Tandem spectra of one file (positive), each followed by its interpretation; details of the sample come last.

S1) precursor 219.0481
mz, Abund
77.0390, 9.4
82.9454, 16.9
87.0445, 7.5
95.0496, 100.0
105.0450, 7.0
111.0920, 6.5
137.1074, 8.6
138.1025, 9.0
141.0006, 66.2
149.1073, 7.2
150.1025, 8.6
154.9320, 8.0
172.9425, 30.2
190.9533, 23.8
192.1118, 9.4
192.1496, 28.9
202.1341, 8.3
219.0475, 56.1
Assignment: [M+H]+ of C12H10O2S; best candidate, uncertain: Diphenylsulfone, O=S(=O)(c1ccccc1)c1ccccc1. The call may need more than this one scan. Estimated probability 0.56. tR 29 s.
Possible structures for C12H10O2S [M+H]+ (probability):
  Diphenylsulfone, O=S(=O)(c1ccccc1)c1ccccc1 (56%)
  none of these (44%)
Peak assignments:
  219.0475: C12H11O2S+ (precursor)
  141.0006: C6H5O2S+ loss of C6H6
  95.0496: C6H7O+
  87.0445: C4H7O2+
  77.0390: C6H5+

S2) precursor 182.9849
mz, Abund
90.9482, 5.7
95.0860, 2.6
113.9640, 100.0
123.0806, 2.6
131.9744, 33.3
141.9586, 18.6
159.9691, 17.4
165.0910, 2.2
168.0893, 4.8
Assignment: Reads as inorganic or metal-containing ion. This scan alone may not settle the call. Estimated probability 0.78. tR 31 s.

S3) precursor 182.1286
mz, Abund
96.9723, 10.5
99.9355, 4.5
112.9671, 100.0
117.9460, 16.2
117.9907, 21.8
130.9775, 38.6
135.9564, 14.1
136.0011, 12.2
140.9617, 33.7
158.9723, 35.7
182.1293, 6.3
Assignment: Composition C9H16N3O+; not identified further. This scan alone may not settle the call. Some main peaks are unassigned, so the spectrum may be mixed. tR 31 s.

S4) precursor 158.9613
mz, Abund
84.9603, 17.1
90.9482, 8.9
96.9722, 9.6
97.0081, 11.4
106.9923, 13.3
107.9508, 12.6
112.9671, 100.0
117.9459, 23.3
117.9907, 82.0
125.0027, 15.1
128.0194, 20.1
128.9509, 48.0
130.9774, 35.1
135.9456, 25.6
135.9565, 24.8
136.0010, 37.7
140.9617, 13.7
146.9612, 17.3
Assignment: Reads as inorganic or metal-containing ion. Estimated probability 0.80. tR 32 s.

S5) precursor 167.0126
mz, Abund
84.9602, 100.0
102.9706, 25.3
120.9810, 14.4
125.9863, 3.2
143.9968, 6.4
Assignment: Reads as inorganic or metal-containing ion. Estimated probability 0.80. tR 32 s.

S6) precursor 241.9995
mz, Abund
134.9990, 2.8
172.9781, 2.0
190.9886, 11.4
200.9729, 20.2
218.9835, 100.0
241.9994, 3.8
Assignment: Reads as inorganic or metal-containing ion. Estimated probability 0.80. tR 33 s.

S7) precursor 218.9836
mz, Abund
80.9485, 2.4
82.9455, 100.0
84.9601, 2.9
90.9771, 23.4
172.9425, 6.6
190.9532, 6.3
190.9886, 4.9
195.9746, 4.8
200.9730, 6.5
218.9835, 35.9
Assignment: Reads as inorganic or metal-containing ion. Estimated probability 0.80. tR 33 s.

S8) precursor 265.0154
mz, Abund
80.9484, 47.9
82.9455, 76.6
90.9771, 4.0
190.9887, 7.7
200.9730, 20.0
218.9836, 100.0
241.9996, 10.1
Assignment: Reads as inorganic or metal-containing ion. Estimated probability 0.80. tR 34 s.

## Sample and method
Source given for the study: environmental samples
Instrument: Q Exactive
Extract: PPL solid-phase extraction
Method: positive mode
Material: seawater dissolved organic matter
Study: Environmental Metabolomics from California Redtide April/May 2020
